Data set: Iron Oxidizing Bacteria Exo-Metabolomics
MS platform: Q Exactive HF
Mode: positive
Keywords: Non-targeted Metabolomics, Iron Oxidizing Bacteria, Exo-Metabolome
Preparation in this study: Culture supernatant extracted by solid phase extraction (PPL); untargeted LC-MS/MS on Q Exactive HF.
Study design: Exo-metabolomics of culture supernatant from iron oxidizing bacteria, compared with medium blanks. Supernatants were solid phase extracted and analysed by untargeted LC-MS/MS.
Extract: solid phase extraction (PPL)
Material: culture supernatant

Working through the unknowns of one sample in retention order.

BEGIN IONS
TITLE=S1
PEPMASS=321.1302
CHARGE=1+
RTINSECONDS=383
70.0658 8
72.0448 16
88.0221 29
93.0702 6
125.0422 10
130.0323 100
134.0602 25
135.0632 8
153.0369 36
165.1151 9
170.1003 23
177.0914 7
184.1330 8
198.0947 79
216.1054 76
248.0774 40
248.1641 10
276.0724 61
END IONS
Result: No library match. No confident formula. Losses from the precursor: C2H7N to 276.0724. Fragments with one fitting formula: 93.0702 C7H9+, 72.0448 C3H6NO+, 70.0658 C4H8N+.

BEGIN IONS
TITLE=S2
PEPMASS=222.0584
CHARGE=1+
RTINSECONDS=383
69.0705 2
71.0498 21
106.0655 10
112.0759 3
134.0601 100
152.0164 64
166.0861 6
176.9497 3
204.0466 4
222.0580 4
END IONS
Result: Ion C11H12NO2S+, likely [M+H]+ of C11H11NO2S; structure open.
Assigned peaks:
- 71.0498: C4H7O+ (C7H5NOS lost)
- 106.0655: C7H8N+ (C4H4O2S lost)
- 134.0601: C8H8NO+ (C3H4OS lost)
- 152.0164: C7H6NOS+ (C4H6O lost)
- 222.0580: C11H12NO2S+ precursor

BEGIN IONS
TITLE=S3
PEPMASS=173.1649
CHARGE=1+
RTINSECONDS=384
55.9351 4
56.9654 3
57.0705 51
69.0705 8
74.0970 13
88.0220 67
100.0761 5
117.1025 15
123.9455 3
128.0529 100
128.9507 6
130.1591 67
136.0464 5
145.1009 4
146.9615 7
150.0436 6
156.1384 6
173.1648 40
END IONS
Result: Ion C9H21N2O+, likely [M+H]+ of C9H20N2O; structure open.

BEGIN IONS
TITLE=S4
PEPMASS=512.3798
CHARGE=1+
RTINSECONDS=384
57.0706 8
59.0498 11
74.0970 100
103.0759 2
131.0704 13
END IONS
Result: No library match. Candidate ion formulas, none certain: C25H54NO9+, score 0.80. Assuming C25H54NO9+: main product ions: 131.0704 C6H11O3+, 59.0498 C3H7O+, 57.0706 C4H9+.

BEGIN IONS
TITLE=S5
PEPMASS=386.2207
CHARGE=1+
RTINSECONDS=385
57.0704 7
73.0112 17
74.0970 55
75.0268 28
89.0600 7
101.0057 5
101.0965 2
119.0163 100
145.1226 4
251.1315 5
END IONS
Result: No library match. Candidate ion formulas, none certain: C16H36NO7S+, score 0.23. Fragments with one fitting formula: 89.0600 C4H9O2+, 74.0970 C4H12N+, 57.0704 C4H9+.

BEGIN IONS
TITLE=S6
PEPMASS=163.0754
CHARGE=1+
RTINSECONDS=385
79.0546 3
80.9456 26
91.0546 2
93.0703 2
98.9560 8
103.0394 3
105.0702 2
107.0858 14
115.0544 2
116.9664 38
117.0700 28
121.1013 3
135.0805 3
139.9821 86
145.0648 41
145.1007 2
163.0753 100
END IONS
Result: Composition C10H11O2+; not identified further. This scan alone may not settle the call.

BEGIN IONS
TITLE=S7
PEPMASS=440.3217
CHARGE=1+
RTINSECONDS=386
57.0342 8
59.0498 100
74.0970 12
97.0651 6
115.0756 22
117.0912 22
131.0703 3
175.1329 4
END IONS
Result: Ion formula probably C21H46NO8+.
Assigned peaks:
- 57.0342: C3H5O+
- 59.0498: C3H7O+
- 97.0651: C6H9O+
- 115.0756: C6H11O2+
- 117.0912: C6H13O2+
- 175.1329: C9H19O3+

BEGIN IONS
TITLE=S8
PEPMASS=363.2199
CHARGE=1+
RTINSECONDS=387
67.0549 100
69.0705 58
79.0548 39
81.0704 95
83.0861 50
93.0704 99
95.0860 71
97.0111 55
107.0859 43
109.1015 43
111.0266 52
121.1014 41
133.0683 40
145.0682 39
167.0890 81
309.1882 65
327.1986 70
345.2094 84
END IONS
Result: Ion formula probably C18H35O5S+.
Assigned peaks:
- 67.0549: C5H7+
- 69.0705: C5H9+
- 79.0548: C6H7+
- 81.0704: C6H9+
- 83.0861: C6H11+
- 93.0704: C7H9+
- 95.0860: C7H11+
- 97.0111: C5H5S+
- 107.0859: C8H11+
- 109.1015: C8H13+
- 111.0266: C6H7S+
- 121.1014: C9H13+
- 133.0683: C6H13OS+
- 145.0682: C7H13OS+
- 167.0890: C10H15S+ (C8H20O5 lost)

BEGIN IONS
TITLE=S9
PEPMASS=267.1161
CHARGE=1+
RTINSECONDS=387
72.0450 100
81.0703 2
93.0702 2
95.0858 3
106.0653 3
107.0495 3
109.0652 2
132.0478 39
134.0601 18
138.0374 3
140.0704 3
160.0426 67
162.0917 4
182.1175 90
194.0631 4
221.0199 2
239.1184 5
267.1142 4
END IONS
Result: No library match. No confident formula. Fragments with one fitting formula: 134.0601 C8H8NO+, 72.0450 C3H6NO+.

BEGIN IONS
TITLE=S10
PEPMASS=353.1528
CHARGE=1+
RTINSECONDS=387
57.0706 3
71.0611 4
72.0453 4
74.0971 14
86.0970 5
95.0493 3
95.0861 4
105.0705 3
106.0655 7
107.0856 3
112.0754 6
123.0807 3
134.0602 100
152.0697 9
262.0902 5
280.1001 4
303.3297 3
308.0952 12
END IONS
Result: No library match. Candidate ion formulas, none certain: C17H25N2O4S+, score 0.41. Losses from the precursor: C2H7N to 308.0952. Fragments with one fitting formula: 134.0602 C8H8NO+, 106.0655 C7H8N+, 86.0970 C5H12N+, 74.0971 C4H12N+.

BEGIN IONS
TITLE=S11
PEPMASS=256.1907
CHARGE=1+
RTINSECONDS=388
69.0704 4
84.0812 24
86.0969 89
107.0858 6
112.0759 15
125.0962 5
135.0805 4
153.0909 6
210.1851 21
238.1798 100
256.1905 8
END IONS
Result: Ion C14H26NO3+, likely [M+H]+ of C14H25NO3; structure open.
Assigned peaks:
- 69.0704: C5H9+ (C9H17NO3 lost)
- 84.0812: C5H10N+ (C9H16O3 lost)
- 86.0969: C5H12N+ (C9H14O3 lost)
- 107.0858: C8H11+ (C6H15NO3 lost)
- 112.0759: C6H10NO+ (C8H16O2 lost)
- 125.0962: C8H13O+ (C6H13NO2 lost)
- 153.0909: C9H13O2+ (C5H13NO lost)
- 210.1851: C13H24NO+ (CH2O2 lost)
- 256.1905: C14H26NO3+ precursor
Chance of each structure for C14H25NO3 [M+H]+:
- 20% O=C(O)CCCCCCCC(=O)N1CCCCC1 (in silico)
- 80% none of these

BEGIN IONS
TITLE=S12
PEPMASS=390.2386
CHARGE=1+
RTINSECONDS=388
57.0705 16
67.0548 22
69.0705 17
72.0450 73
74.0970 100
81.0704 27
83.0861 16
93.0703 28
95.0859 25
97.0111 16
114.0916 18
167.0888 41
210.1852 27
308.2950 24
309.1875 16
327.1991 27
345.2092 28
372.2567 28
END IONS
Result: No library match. No confident formula. Fragments with one fitting formula: 114.0916 C6H12NO+, 95.0859 C7H11+, 93.0703 C7H9+, 83.0861 C6H11+, 81.0704 C6H9+, 74.0970 C4H12N+, 72.0450 C3H6NO+, 69.0705 C5H9+, 67.0548 C5H7+, 57.0705 C4H9+.

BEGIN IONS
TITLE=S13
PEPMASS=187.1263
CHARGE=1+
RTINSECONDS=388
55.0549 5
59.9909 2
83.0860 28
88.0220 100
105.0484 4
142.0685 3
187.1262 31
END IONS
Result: Likely 3-cyclohexyl-1,1-dimethylthiourea, CN(C)C(=S)NC1CCCCC1 (C9H18N2S, [M+H]+).
Assigned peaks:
- 55.0549: C4H7+ (C5H12N2S lost)
- 83.0860: C6H11+ from *C1CCCCC1
- 88.0220: C3H6NS+ (C6H13N lost)
- 105.0484: C3H9N2S+ (C6H10 lost)
- 187.1262: C9H19N2S+ precursor
Chance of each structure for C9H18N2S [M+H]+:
- 75% 3-cyclohexyl-1,1-dimethylthiourea, CN(C)C(=S)NC1CCCCC1
- 25% none of these

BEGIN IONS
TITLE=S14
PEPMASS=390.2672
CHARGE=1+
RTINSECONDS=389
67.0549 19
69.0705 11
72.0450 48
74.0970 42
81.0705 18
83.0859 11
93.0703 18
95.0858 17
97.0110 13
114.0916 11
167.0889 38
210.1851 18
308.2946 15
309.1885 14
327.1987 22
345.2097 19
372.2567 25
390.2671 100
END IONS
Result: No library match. No confident formula. Losses from the precursor: H2O to 372.2567, C2H7N to 345.2097. Fragments with one fitting formula: 114.0916 C6H12NO+, 95.0858 C7H11+, 93.0703 C7H9+, 83.0859 C6H11+, 81.0705 C6H9+, 74.0970 C4H12N+, 72.0450 C3H6NO+, 69.0705 C5H9+, 67.0549 C5H7+.

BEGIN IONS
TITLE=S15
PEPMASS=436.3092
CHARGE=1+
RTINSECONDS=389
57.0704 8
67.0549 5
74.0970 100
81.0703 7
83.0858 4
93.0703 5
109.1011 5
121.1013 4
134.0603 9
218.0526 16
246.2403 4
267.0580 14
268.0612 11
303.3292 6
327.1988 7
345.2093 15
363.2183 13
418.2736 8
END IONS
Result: Ion formula probably C22H46NO5S+.
Assigned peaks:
- 57.0704: C4H9+
- 67.0549: C5H7+
- 81.0703: C6H9+
- 83.0858: C6H11+
- 93.0703: C7H9+
- 109.1011: C8H13+
- 121.1013: C9H13+

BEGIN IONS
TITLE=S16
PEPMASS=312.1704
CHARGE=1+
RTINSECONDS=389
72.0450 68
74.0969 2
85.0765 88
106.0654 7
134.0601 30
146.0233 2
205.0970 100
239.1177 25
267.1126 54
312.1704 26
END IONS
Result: Ion formula probably C18H22N3O2+. Class: Benzene and substituted derivatives.
Assigned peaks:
- 72.0450: C3H6NO+
- 85.0765: C4H9N2+
- 106.0654: C7H8N+
- 134.0601: C8H8NO+ (C10H14N2O lost)
- 205.0970: C11H13N2O2+ (C7H9N lost)
- 239.1177: C15H15N2O+ (C3H7NO lost)
- 312.1704: C18H22N3O2+ precursor

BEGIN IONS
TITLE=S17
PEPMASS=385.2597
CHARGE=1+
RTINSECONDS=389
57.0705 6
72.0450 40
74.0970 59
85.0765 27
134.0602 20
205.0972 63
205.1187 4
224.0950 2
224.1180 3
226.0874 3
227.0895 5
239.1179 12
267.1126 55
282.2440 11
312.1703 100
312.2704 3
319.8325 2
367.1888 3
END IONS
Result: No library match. No confident formula. Fragments with one fitting formula: 134.0602 C8H8NO+, 85.0765 C4H9N2+, 74.0970 C4H12N+, 72.0450 C3H6NO+, 57.0705 C4H9+.

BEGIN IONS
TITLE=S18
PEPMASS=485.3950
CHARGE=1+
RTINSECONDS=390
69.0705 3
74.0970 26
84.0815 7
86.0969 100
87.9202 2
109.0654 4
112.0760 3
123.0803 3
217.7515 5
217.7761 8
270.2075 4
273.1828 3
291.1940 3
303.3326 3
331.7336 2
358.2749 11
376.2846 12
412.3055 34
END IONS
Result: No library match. No confident formula. Fragments with one fitting formula: 86.0969 C5H12N+, 84.0815 C5H10N+, 74.0970 C4H12N+.

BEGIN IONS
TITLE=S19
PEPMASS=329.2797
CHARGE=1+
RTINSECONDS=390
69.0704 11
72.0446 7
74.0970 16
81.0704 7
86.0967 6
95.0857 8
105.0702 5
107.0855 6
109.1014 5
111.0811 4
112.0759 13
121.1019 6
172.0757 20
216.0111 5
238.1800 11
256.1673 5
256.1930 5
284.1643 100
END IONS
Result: Ion formula probably C18H37N2O3+. This ion alone may not settle the call.

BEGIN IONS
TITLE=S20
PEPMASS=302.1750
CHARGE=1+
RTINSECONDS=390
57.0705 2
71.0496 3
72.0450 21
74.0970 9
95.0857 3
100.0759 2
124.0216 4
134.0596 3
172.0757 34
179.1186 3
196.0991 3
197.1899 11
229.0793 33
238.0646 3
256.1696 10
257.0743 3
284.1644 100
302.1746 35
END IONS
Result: Ion C18H24NO3+, likely [M+H]+ of C18H23NO3; structure open.

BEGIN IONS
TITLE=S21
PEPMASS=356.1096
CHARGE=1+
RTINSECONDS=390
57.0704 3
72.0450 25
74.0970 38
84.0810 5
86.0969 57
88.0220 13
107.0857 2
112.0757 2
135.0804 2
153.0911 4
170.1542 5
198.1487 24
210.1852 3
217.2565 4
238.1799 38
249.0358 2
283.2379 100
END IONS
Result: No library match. No confident formula. Fragments with one fitting formula: 86.0969 C5H12N+, 74.0970 C4H12N+, 72.0450 C3H6NO+.

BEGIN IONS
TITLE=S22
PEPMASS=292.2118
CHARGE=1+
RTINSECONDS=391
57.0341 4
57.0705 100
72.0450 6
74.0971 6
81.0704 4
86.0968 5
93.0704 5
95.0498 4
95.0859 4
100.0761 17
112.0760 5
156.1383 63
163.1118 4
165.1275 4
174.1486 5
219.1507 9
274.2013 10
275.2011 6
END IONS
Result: Ion formula probably C14H30NO5+.
Assigned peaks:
- 57.0341: C3H5O+
- 57.0705: C4H9+
- 72.0450: C3H6NO+
- 74.0971: C4H12N+
- 86.0968: C5H12N+
- 93.0704: C7H9+ (C7H21NO5 lost)
- 95.0859: C7H11+ (C7H19NO5 lost)
- 100.0761: C5H10NO+ (C9H20O4 lost)
- 112.0760: C6H10NO+ (C8H20O4 lost)
- 156.1383: C9H18NO+ (C5H12O4 lost)
- 163.1118: C11H15O+ (C3H15NO4 lost)
- 174.1486: C9H20NO2+ (C5H10O3 lost)
- 274.2013: C14H28NO4+ (H2O lost)

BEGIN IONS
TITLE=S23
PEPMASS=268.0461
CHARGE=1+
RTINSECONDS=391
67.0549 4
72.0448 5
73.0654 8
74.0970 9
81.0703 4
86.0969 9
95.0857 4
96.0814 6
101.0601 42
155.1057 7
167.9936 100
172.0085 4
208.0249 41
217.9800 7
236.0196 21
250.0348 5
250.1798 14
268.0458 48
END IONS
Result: Tentatively methyl 2-(1,3-benzothiazol-2-ylsulfanyl)-2-methylpropanoate, COC(=O)C(C)(C)Sc1nc2ccccc2s1 or a related isomer (C12H13NO2S2, [M+H]+). Class: Benzothiazoles.
Assigned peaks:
- 72.0448: C3H6NO+ (C9H8OS2 lost)
- 73.0654: C4H9O+ (C8H5NOS2 lost)
- 81.0703: C6H9+ (C6H5NO2S2 lost)
- 96.0814: C6H10N+ (C6H4O2S2 lost)
- 101.0601: C5H9O2+ (C7H5NS2 lost)
- 167.9936: C7H6NS2+ (C5H8O2 lost)
- 208.0249: C10H10NS2+ (C2H4O2 lost)
- 236.0196: C11H10NOS2+ (CH4O lost)
- 268.0458: C12H14NO2S2+ precursor
Chance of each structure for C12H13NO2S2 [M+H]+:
- 29% methyl 2-(1,3-benzothiazol-2-ylsulfanyl)-2-methylpropanoate, COC(=O)C(C)(C)Sc1nc2ccccc2s1
- 71% none of these

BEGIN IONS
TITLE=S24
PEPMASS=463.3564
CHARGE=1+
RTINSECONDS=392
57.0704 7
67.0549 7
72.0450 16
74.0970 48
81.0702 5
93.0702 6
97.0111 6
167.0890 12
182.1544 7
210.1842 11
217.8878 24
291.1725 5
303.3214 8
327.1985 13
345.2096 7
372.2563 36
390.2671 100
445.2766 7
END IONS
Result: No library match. No confident formula. Fragments with one fitting formula: 93.0702 C7H9+, 74.0970 C4H12N+, 72.0450 C3H6NO+, 67.0549 C5H7+, 57.0704 C4H9+.

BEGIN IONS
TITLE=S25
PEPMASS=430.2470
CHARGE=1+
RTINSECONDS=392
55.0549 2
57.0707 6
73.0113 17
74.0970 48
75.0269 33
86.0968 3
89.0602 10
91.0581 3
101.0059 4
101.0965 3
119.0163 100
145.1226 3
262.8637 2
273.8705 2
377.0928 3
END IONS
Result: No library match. Candidate ion formulas, none certain: C18H40NO8S+, score 0.14. Fragments with one fitting formula: 89.0602 C4H9O2+, 74.0970 C4H12N+.
